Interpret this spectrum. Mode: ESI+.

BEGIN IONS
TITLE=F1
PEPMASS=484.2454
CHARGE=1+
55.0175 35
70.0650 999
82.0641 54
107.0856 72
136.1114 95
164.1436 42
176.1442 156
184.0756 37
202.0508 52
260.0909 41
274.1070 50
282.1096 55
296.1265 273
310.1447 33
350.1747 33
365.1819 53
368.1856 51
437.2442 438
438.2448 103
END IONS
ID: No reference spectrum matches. Formula candidates: C31H34NO4+ 0.09. By mass alone: 70.0650 C4H8N+. Often a marker: 70.0650 (proline immonium); isomers are possible. Eluted at 2.1 min.

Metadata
Source: Penicillium manginii
MS platform: 6545 Q-TOF LC/MS
Preparation in this study: Cultures grown 11 days at 25 C, extracted with methanol or diluted in acetonitrile, analysed by LC-MS on an Agilent 6545 Q-TOF.
Strain: 31230
Extract: diluted in acetonitrile
Genotype: wild type
Time: 11 days
Medium: CY90
Data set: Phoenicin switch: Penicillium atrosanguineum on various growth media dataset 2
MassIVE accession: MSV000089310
